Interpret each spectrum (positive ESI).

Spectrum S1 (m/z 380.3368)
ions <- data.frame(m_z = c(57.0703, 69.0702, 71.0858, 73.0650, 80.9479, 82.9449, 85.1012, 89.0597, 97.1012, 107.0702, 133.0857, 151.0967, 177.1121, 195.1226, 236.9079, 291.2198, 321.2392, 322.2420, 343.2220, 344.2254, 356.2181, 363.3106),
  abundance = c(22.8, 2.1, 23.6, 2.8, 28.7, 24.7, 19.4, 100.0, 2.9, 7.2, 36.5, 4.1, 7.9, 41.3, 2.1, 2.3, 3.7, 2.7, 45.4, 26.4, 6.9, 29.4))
Tentatively 3,6,9,12-Tetraoxatetracosan-1-ol, CCCCCCCCCCCCOCCOCCOCCOCCO or a related isomer (C20H42O5, [M+NH4]+). Class: Organooxygen compounds. (p = 0.59). tR 7.1 min.
Chance of each structure for C20H42O5 [M+NH4]+: 3,6,9,12-Tetraoxatetracosan-1-ol, CCCCCCCCCCCCOCCOCCOCCOCCO, p=0.59; 2-[2-[2-[2-(3-methylundecoxy)ethoxy]ethoxy]ethoxy]ethanol, CCCCCCCCC(C)CCOCCOCCOCCOCCO, p=0.03; other, p=0.38
Peaks: 363.3106 = C20H43O5+; 195.1226 = C8H19O5+; 151.0967 = C6H15O4+; 107.0702 = C4H11O3+; 85.1012 = C6H13+; 71.0858 = C5H11+; 57.0703 = C4H9+

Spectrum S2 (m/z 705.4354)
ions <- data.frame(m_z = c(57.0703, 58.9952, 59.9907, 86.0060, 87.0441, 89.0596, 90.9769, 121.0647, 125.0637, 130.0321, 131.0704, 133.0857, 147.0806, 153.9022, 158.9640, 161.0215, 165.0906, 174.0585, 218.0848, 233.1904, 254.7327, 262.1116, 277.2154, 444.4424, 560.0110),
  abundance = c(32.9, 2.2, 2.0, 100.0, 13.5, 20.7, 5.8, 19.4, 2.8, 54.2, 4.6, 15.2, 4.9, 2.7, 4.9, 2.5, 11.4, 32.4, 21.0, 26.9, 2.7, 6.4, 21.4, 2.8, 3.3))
By mass alone: 133.0857 C6H13O3+, 121.0647 C8H9O+, 89.0596 C4H9O2+, 87.0441 C4H7O2+, 57.0703 C4H9+. Often a marker: 133.0857 (polyethylene glycol unit), 89.0596 (polyethylene glycol unit); isomers are possible. tR 7.1 min.

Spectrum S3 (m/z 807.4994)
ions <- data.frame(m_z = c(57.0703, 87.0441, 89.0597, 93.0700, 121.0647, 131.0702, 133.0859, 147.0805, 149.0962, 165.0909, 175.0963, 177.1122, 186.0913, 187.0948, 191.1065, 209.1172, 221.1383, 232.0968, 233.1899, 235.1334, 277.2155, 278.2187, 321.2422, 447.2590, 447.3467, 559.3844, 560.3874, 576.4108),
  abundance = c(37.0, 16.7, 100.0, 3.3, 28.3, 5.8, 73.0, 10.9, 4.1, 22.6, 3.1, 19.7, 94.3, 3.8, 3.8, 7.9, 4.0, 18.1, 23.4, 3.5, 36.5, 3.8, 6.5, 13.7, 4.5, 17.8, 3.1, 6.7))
By mass alone: 133.0859 C6H13O3+, 131.0702 C6H11O3+, 121.0647 C8H9O+, 89.0597 C4H9O2+, 87.0441 C4H7O2+, 57.0703 C4H9+. Often a marker: 133.0859 (polyethylene glycol unit), 89.0597 (polyethylene glycol unit); isomers are possible. tR 7.0 min.

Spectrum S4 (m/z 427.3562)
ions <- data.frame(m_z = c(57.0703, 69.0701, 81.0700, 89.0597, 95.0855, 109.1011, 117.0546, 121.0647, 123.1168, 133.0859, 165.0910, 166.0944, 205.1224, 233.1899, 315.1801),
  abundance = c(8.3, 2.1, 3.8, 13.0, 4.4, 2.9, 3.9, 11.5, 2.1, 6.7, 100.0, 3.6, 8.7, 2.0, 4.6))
C29H47O2+; most likely C29H46O2 as [M+H]+. No structure assigned. Class: Prenol lipids. (p = 0.77). tR 7.0 min.
Chance of each structure for C29H46O2 [M+H]+: CC(C)=CCCC(C)=CCCC(C)CCCC1(C)CCc2c(C)c(O)c(C)c(C)c2O1, p=0.30; CC(C)=CCCC(C)=CCCC(C)=CCCC(C)CCc1c(C)c(O)c(C)c(C)c1O, p=0.05; other, p=0.65
Peaks: 205.1224 = C13H17O2+; 165.0910 = C10H13O2+; 121.0647 = C8H9O+; 95.0855 = C7H11+; 57.0703 = C4H9+

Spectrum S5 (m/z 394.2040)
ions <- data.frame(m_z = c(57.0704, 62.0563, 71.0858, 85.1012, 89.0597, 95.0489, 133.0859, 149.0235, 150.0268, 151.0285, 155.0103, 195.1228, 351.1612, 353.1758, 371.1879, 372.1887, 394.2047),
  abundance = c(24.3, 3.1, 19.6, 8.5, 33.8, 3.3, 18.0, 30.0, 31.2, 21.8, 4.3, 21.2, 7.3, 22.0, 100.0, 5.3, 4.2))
By mass alone: 133.0859 C6H13O3+, 89.0597 C4H9O2+, 85.1012 C6H13+, 71.0858 C5H11+, 57.0704 C4H9+. Often a marker: 133.0859 (polyethylene glycol unit), 89.0597 (polyethylene glycol unit); isomers are possible. tR 7.1 min.

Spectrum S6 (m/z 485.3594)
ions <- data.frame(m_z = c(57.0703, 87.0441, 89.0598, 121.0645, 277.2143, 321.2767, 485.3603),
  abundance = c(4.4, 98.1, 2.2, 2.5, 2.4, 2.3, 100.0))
Best ion formula, uncertain: C26H49N2O6+. Another ion of the same compound would help confirm this. (p = 0.56). tR 7.1 min.
Peaks: 485.3603 = C26H49N2O6+ precursor; 87.0441 = C4H7O2+; 57.0703 = C4H9+

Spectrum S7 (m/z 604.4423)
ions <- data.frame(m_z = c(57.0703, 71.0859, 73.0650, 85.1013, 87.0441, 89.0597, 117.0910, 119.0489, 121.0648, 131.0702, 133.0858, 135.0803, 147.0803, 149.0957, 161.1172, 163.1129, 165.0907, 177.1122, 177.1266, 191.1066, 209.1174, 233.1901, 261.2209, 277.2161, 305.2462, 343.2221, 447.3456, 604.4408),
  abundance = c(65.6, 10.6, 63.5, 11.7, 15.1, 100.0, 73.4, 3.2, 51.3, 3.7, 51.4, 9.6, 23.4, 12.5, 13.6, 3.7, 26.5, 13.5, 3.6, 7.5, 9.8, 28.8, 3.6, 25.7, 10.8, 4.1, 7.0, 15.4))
C32H62NO9+; most likely C32H58O9 as [M+NH4]+. No structure assigned. This scan alone may not settle the call. (p = 0.83). tR 7.1 min.
Chance of each structure for C32H58O9 [M+NH4]+: CCCCCCCCCCc1ccc(OCCOCCOCCOCCOCCOCCOCCOCCO)cc1 (in silico), p=0.12; other, p=0.88
Peaks: 604.4408 = C32H62NO9+ precursor; 305.2462 = C20H33O2+; 277.2161 = C18H29O2+; 233.1901 = C16H25O+; 209.1174 = C12H17O3+; 191.1066 = C12H15O2+; 165.0907 = C10H13O2+; 161.1172 = C8H17O3+; 149.0957 = C10H13O+; 147.0803 = C10H11O+; 135.0803 = C9H11O+; 121.0648 = C8H9O+; 117.0910 = C6H13O2+; 87.0441 = C4H7O2+; 85.1013 = C6H13+; 73.0650 = C4H9O+; 71.0859 = C5H11+; 57.0703 = C4H9+

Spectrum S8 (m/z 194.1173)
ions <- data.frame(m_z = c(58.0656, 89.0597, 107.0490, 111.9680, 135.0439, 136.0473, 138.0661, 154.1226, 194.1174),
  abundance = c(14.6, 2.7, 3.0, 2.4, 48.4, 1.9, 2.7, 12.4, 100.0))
Tentatively (4-carboxyphenyl)methyl-trimethylazanium, C[N+](C)(C)Cc1ccc(C(=O)O)cc1 (C11H16NO2, [M]+). (p = 0.56). tR 7.0 min.
Chance of each structure for C11H16NO2 [M]+: (4-carboxyphenyl)methyl-trimethylazanium, C[N+](C)(C)Cc1ccc(C(=O)O)cc1, p=0.56; (3-carboxyphenyl)methyl-trimethylazanium, C[N+](C)(C)Cc1cccc(C(=O)O)c1, p=0.06; other, p=0.38
Peaks: 194.1174 = C11H16NO2+ precursor; 135.0439 = C8H7O2+; 107.0490 = C7H7O+; 58.0656 = C3H8N+

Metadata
Organism: Homo sapiens
Instrument: Q Exactive
Sample: material: stool; treatment: stored dry (no buffer); method: C18 RP UHPLC positive, Q Exactive
Study: Neurogerm Core buffer-stored samples.
Tags: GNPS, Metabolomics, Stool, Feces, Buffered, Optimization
